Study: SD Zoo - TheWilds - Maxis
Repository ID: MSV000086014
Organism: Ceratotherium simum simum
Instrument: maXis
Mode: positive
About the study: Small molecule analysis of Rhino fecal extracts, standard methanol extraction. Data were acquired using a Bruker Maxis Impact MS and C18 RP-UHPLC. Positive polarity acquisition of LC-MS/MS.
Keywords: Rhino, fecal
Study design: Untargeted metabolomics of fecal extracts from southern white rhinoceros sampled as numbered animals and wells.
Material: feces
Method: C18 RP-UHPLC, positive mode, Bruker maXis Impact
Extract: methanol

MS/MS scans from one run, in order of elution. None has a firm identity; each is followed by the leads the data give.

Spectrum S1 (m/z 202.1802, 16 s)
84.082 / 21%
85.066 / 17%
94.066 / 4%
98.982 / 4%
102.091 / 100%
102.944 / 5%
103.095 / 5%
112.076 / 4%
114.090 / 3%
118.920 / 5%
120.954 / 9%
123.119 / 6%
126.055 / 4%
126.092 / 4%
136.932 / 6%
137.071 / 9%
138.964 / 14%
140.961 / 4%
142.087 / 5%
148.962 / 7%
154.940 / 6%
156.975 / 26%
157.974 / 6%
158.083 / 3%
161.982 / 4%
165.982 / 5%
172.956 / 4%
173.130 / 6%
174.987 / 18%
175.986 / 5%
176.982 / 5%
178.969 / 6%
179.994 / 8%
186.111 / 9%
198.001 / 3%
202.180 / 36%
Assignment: Tentatively 4-Hydroxy-1-(2-hydroxyethyl)-2,2,6,6-tetramethylpiperidine, CC1(C)CC(O)CC(C)(C)N1CCO (C11H23NO2, [M+H]+).
Chance of each structure for C11H23NO2 [M+H]+: 0.51 4-Hydroxy-1-(2-hydroxyethyl)-2,2,6,6-tetramethylpiperidine, CC1(C)CC(O)CC(C)(C)N1CCO; 0.03 1-(2-hydroxyethyl)-2,2,5,5-tetramethylpiperidin-4-ol, CC1(C)CN(CCO)C(C)(C)CC1O; 0.46 none of these
Assigned peaks: 84.082 C5H10N+ (loss of C6H14O2); 94.066 C6H8N+ (loss of C5H16O2); 102.091 C5H12NO+ (loss of C6H12O); 202.180 C11H24NO2+ precursor

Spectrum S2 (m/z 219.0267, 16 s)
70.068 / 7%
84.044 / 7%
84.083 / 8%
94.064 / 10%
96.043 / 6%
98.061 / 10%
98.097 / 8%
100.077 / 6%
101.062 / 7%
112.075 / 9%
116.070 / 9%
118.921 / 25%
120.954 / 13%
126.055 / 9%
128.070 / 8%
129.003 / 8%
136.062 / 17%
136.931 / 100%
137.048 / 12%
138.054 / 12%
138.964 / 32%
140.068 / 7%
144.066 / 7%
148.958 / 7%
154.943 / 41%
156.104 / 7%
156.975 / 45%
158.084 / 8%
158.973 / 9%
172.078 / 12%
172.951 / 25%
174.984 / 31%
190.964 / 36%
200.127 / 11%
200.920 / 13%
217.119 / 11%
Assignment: Likely inorganic or metal-containing ion. A better scan would help confirm this.

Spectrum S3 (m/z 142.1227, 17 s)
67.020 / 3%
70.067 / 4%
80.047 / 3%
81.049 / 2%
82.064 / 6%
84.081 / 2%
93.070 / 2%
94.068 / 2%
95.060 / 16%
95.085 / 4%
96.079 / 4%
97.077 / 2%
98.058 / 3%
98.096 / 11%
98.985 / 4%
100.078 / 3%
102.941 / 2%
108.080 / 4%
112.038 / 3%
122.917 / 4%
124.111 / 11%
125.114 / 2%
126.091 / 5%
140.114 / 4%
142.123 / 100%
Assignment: Composition C8H16NO+; not identified further. A better scan would help confirm this.

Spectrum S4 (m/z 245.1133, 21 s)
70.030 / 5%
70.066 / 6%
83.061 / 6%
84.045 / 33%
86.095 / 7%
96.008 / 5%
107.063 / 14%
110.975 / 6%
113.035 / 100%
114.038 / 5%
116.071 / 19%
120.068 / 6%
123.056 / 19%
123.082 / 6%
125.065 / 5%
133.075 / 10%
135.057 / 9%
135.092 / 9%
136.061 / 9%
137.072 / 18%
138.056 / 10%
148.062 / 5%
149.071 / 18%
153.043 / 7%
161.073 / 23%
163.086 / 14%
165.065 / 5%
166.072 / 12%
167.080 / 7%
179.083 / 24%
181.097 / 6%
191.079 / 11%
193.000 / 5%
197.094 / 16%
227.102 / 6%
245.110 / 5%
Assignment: Likely formula C10H16N2O5 ([M+H]+, ion C10H17N2O5+). Class: Diazines. A better scan would help confirm this.
Chance of each structure for C10H16N2O5 [M+H]+: 0.13 OCC(O)Cc1cnc(C(O)C(O)CO)cn1; 0.09 1-[6-(2,3-dihydroxypropyl)pyrazin-2-yl]propane-1,2,3-triol, OCC(O)Cc1cncc(C(O)C(O)CO)n1; 0.03 1-[6-(3,3-dihydroxypropyl)pyrazin-2-yl]propane-1,2,3-triol, OCC(O)C(O)c1cncc(CCC(O)O)n1; 0.75 none of these
Assigned peaks: 70.030 C3H4NO+ (loss of C7H13NO4); 70.066 C4H8N+ (loss of C6H9NO5); 83.061 C4H7N2+ (loss of C6H10O5); 84.045 C4H6NO+ (loss of C6H11NO4); 96.008 C4H2NO2+ (loss of C6H15NO3); 113.035 C4H5N2O2+ (loss of C6H12O3); 116.071 C5H10NO2+ (loss of C5H7NO3); 123.056 C6H7N2O+ (loss of C4H10O4); 135.092 C8H11N2+ (loss of C2H6O5); 136.061 C4H10NO4+ (loss of C6H7NO); 137.072 C7H9N2O+ (loss of C3H8O4); 138.056 C7H8NO2+ (loss of C3H9NO3); 149.071 C8H9N2O+ (loss of C2H8O4); 163.086 C9H11N2O+ (loss of CH6O4); 165.065 C8H9N2O2+ (loss of C2H8O3); 181.097 C9H13N2O2+ (loss of CH2O2 + H2O); 227.102 C10H15N2O4+ (loss of H2O)

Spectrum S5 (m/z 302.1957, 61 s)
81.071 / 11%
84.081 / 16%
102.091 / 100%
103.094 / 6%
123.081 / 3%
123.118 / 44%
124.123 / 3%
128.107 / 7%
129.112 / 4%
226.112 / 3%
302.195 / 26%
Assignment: Tentatively CC1(C)CC(OC(=O)CCC(=O)O)CC(C)(C)N1CCO (C15H27NO5, [M+H]+).
Chance of each structure for C15H27NO5 [M+H]+: 0.66 CC1(C)CC(OC(=O)CCC(=O)O)CC(C)(C)N1CCO; 0.05 CC1(C)CC(O)CC(C)(C)N1CCOC(=O)CCC(=O)O; 0.04 CCON1C(C)(C)CC(OC(=O)CCC(=O)O)CC1(C)C; 0.03 CC(O)N1C(C)(C)CC(OC(=O)CCC(=O)O)CC1(C)C; 0.22 none of these
Assigned peaks: 84.081 C5H10N+; 102.091 C5H12NO+; 123.118 C9H15+ (loss of C6H13NO5); 128.107 C7H14NO+ (loss of C8H14O4); 302.195 C15H28NO5+ precursor

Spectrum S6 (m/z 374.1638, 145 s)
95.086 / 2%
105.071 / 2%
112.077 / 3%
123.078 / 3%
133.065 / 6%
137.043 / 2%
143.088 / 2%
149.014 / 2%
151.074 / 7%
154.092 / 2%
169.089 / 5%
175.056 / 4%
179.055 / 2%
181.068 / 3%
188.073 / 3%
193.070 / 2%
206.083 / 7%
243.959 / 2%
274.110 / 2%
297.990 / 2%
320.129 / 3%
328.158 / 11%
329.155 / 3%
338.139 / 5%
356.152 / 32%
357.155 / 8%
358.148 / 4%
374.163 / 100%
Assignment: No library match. No confident formula. Mass differences fit H2O to 356.152, CH2O2 to 328.158. Low-mass fragments fit 105.071 C8H9+, 95.086 C7H11+.

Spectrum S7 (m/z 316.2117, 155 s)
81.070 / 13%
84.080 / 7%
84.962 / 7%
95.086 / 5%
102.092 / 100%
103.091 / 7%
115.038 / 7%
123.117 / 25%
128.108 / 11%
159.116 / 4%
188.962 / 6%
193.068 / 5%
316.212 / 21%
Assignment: Likely formula C16H29NO5 ([M+H]+, ion C16H30NO5+). Class: Fatty Acyls.
Chance of each structure for C16H29NO5 [M+H]+: 0.11 COC(=O)CCC(=O)OCCN1C(C)(C)CC(O)CC1(C)C; 0.03 CC1(C)CC(OC(=O)CCCC(=O)O)CC(C)(C)N1CCO (in silico); 0.03 COC(=O)CCC(=O)OC1CC(C)(C)N(CCO)C(C)(C)C1 (in silico); 0.83 none of these
Assigned peaks: 81.070 C6H9+; 84.080 C5H10N+; 95.086 C7H11+; 102.092 C5H12NO+; 123.117 C9H15+ (loss of C7H15NO5); 128.108 C7H14NO+ (loss of C9H16O4); 316.212 C16H30NO5+ precursor

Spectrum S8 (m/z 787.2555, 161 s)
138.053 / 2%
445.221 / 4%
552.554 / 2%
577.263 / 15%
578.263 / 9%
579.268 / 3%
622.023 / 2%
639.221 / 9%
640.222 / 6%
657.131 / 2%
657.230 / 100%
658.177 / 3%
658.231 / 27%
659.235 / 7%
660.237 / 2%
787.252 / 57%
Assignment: Ion formula probably C31H44N6O16P+. Class: Organooxygen compounds.
Chance of each structure for C31H44N6O16P [M]+: 0.30 CC1Nc2nc(N)[nH]c(=O)c2[N+]2=CN(c3ccc(CC(O)C(O)C(O)COC4OC(COP(=O)(O)OC(CCC(=O)O)C(=O)O)C(O)C4O)cc3)C(C)C12; 0.70 none of these

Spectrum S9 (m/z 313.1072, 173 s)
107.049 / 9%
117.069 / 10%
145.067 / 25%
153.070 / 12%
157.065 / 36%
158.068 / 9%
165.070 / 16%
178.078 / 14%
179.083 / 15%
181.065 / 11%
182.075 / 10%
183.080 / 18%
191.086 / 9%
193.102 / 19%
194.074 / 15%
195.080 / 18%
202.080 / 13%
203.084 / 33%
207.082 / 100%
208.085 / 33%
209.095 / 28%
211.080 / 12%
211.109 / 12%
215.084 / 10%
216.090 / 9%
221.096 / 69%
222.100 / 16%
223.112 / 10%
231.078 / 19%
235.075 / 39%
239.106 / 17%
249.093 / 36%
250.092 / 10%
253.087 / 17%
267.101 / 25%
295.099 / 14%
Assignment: Likely formula C18H16O5 ([M+H]+, ion C18H17O5+).
Assigned peaks: 107.049 C7H7O+; 117.069 C9H9+ (loss of C9H8O5); 153.070 C12H9+ (loss of C6H8O5); 157.065 C11H9O+ (loss of C7H8O4); 165.070 C13H9+ (loss of C5H8O5); 178.078 C14H10+•; 181.065 C13H9O+ (loss of C5H8O4); 183.080 C13H11O+ (loss of C5H6O4); 191.086 C15H11+ (loss of C3H6O5); 193.102 C15H13+ (loss of C3H4O5); 195.080 C14H11O+ (loss of C4H6O4); 207.082 C15H11O+ (loss of C3H6O4); 221.096 C16H13O+ (loss of C2H4O4); 223.112 C16H15O+ (loss of C2H2O4); 235.075 C16H11O2+ (loss of C2H6O3); 239.106 C16H15O2+ (loss of C2H2O3); 253.087 C16H13O3+ (loss of C2H4O2); 267.101 C17H15O3+ (loss of CH2O2)

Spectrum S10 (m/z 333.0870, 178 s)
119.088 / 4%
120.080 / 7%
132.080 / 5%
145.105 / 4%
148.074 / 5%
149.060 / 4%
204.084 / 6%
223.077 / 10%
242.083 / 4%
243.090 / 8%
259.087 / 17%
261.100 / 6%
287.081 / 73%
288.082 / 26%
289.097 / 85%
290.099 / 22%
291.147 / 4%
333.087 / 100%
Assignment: Likely formula C19H12N2O4 ([M+H]+, ion C19H13N2O4+).
Chance of each structure for C19H12N2O4 [M+H]+: 0.13 O=C(O)C1=C2C(O)=Nc3cccc(c32)C2(C1)C(O)=Nc1ccccc12; 0.07 O=C(O)c1c2[nH]c3ccc(O)cc3c2cc2[nH]c3ccc(O)cc3c12; 0.80 none of these
Assigned peaks: 259.087 C17H11N2O+ (loss of C2H2O3); 287.081 C18H11N2O2+ (loss of CH2O2); 289.097 C18H13N2O2+ (loss of CO2); 333.087 C19H13N2O4+ precursor

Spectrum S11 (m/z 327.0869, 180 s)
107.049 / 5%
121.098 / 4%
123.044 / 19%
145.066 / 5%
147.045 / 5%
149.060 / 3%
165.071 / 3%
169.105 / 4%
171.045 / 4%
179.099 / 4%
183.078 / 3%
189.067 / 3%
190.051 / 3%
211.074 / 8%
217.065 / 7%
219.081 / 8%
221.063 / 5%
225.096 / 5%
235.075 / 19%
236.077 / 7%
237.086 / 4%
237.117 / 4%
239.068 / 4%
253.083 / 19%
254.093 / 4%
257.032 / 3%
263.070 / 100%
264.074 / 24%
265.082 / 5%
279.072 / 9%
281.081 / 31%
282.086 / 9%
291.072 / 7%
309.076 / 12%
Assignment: Likely formula C18H14O6 ([M+H]+, ion C18H15O6+).
Assigned peaks: 107.049 C7H7O+; 147.045 C9H7O2+ (loss of C9H8O4); 171.045 C11H7O2+ (loss of C7H8O4); 211.074 C14H11O2+ (loss of C4H4O4); 217.065 C16H9O+ (loss of C2H6O5); 219.081 C16H11O+ (loss of C2H4O5); 235.075 C16H11O2+ (loss of C2H4O4); 263.070 C17H11O3+ (loss of CH2O2 + H2O); 281.081 C17H13O4+ (loss of CH2O2); 309.076 C18H13O5+ (loss of H2O)

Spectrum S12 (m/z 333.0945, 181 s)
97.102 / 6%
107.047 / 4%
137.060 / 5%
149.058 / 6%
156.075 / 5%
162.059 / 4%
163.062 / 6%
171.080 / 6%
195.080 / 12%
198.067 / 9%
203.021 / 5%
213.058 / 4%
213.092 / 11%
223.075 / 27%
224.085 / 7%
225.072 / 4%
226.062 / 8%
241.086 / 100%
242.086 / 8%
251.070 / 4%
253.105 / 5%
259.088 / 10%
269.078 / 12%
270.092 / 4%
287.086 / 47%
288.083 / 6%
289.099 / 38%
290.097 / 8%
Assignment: Likely metal adduct ion.

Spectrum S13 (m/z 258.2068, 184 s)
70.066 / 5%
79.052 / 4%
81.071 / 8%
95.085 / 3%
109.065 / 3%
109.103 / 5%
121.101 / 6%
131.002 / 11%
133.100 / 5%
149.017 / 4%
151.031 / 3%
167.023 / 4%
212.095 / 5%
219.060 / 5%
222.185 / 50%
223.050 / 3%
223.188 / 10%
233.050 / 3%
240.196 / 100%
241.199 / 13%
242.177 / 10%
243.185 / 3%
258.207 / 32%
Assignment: Composition C14H28NO3+; not identified further. A better scan would help confirm this.
Assigned peaks: 121.101 C9H13+ (loss of C5H15NO3); 222.185 C14H24NO+ (loss of 2 H2O); 240.196 C14H26NO2+ (loss of H2O); 258.207 C14H28NO3+ precursor

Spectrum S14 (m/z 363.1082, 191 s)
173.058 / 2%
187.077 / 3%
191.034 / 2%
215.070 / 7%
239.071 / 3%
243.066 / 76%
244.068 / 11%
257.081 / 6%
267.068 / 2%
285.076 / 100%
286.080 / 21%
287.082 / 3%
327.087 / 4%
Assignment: Likely formula C18H18O8 ([M+H]+, ion C18H19O8+).
Assigned peaks: 215.070 C13H11O3+ (loss of C5H8O5); 243.066 C14H11O4+ (loss of C4H8O4); 257.081 C15H13O4+ (loss of C3H6O4); 285.076 C16H13O5+ (loss of C2H6O3)

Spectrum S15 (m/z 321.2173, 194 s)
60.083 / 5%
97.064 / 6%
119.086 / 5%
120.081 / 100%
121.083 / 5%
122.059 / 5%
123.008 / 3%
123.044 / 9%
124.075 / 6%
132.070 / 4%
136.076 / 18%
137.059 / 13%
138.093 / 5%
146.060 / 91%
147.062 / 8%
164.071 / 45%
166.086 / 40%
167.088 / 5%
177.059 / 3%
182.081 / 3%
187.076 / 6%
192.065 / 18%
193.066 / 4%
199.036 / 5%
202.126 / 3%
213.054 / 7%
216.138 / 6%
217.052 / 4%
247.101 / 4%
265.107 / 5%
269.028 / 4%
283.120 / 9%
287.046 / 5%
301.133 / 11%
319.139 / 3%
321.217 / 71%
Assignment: Ion formula probably C18H29N2O3+.
Chance of each structure for C18H28N2O3 [M+H]+: 0.06 2-(octylcarbamoylamino)-3-phenylpropanoic acid, CCCCCCCCNC(=O)NC(Cc1ccccc1)C(=O)O; 0.04 NCCCCCCCCC(=O)NC(Cc1ccccc1)C(=O)O (in silico); 0.90 none of these
Assigned peaks: 97.064 C6H9O+; 119.086 C9H11+; 120.081 C8H10N+; 122.059 C7H8NO+ (loss of C11H21NO2); 136.076 C8H10NO+ (loss of C10H19NO2); 137.059 C8H9O2+ (loss of C10H20N2O); 146.060 C9H8NO+ (loss of C9H21NO2); 164.071 C9H10NO2+ (loss of C9H19NO); 166.086 C9H12NO2+ (loss of C9H17NO); 192.065 C10H10NO3+ (loss of C8H19N); 216.138 C14H18NO+ (loss of C4H11NO2); 321.217 C18H29N2O3+ precursor

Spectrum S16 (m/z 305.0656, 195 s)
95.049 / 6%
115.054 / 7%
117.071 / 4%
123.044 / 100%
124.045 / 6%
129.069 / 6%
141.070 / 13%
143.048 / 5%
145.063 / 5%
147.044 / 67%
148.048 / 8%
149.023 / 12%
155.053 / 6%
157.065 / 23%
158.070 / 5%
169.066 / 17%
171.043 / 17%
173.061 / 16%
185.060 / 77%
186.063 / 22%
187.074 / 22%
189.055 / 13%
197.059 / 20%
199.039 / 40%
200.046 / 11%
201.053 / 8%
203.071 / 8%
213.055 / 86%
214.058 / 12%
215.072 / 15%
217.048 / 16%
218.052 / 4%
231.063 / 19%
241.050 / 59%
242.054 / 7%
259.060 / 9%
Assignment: Likely formula C15H12O7 ([M+H]+, ion C15H13O7+).
Chance of each structure for C15H12O7 [M+H]+: 0.10 Pratenol B, O=C(O)C=C(C(=O)CC(=O)O)C1=Cc2ccc(O)cc2OC1; 0.90 none of these
Assigned peaks: 95.049 C6H7O+; 115.054 C9H7+ (loss of C6H6O7); 141.070 C11H9+ (loss of C4H4O7); 147.044 C9H7O2+ (loss of C6H6O5); 149.023 C8H5O3+ (loss of C7H8O4); 157.065 C11H9O+ (loss of C4H4O6); 171.043 C11H7O2+ (loss of C4H6O5); 173.061 C11H9O2+ (loss of C4H4O5); 185.060 C12H9O2+ (loss of C3H4O5); 189.055 C11H9O3+ (loss of C4H4O4); 197.059 C13H9O2+ (loss of C2H4O5); 199.039 C12H7O3+ (loss of C3H6O4); 203.071 C12H11O3+ (loss of C3H2O4); 213.055 C13H9O3+ (loss of C2H4O4); 241.050 C14H9O4+ (loss of CH2O2 + H2O); 259.060 C14H11O5+ (loss of CH2O2)
